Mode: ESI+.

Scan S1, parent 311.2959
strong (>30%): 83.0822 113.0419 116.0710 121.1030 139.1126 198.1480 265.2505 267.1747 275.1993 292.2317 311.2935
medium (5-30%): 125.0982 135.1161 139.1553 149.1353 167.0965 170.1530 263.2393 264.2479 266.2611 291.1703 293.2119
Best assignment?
Tentative composition C20H39O2+. RT = 243 s

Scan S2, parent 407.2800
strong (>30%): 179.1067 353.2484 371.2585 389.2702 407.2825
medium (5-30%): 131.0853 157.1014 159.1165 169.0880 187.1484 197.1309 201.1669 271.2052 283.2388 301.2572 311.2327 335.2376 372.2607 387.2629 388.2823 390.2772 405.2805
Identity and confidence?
C24H39O5+; most likely C24H38O5 as [M+H]+. No structure assigned. Estimated probability 0.84. RT = 247 s.
Peak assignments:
- 389.2702 C24H37O4+ (loss of H2O)
- 371.2585 C24H35O3+ (loss of 2 H2O)
- 353.2484 C24H33O2+ (loss of 3 H2O)
- 335.2376 C24H31O+ (loss of H8O4)
- 271.2052 C19H27O+
- 187.1484 C14H19+
- 179.1067 C11H15O2+
- 159.1165 C12H15+
- 157.1014 C12H13+
- 131.0853 C10H11+

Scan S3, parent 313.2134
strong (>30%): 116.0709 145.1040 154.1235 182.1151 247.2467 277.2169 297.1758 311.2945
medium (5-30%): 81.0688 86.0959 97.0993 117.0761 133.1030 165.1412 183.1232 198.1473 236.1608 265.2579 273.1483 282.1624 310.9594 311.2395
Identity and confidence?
Ion formula C16H29N2O4+; adduct and structure open. This scan alone may not settle the call. Much of the strong signal is not assigned to this ion. RT = 247 s

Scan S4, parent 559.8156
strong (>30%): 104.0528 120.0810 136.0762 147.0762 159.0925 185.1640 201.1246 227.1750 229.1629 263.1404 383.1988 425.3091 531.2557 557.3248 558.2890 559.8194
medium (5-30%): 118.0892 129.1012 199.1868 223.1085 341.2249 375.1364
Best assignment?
Fragments with one fitting formula: 147.0762 C5H11N2O3+, 120.0810 C8H10N+. RT = 250 s

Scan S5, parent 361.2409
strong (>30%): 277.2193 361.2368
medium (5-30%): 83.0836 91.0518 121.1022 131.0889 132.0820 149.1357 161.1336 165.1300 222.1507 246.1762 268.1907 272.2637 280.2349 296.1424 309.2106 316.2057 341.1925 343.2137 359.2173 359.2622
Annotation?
Tentative composition C22H33O4+. This scan alone may not settle the call. Much of the strong signal is not assigned to this ion. RT = 250 s

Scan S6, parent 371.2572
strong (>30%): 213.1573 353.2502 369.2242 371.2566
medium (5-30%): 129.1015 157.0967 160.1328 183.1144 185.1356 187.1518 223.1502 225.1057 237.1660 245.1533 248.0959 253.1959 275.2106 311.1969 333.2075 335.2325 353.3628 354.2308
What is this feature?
Precursor loses NH3 to 354.2308. RT = 250 s

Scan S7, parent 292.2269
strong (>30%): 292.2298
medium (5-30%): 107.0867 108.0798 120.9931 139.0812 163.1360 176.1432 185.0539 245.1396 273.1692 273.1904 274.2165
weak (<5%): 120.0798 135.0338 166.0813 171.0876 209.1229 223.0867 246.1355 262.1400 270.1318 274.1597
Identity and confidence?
Tentative composition C18H30NO2+. RT = 251 s

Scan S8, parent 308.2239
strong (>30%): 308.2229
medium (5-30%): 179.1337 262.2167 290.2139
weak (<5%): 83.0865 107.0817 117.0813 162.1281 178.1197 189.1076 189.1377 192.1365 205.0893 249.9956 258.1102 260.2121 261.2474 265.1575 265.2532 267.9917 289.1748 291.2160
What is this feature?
C18H30NO3+; most likely C18H29NO3 as [M+H]+. No structure assigned. Estimated probability 0.79. RT = 253 s.
Peak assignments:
- 308.2229 precursor
- 290.2139 C18H28NO2+ (loss of H2O)
- 262.2167 C17H28NO+ (loss of CH2O2)
- 162.1281 C11H16N+
- 83.0865 C6H11+
Candidates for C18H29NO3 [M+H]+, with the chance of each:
- O=C(O)CC1(CN2CC3(CCCCC3)CC2=O)CCCCC1 (38%)
- not listed (62%)

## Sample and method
Organism: Mus musculus
Instrument: maXis
Preparation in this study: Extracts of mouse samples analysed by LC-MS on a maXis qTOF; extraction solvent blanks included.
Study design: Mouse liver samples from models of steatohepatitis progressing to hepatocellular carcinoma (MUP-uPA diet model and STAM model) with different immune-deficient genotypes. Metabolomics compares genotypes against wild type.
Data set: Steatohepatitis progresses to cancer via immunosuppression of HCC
Tags: HCC, NAFLD, NASH
Accession: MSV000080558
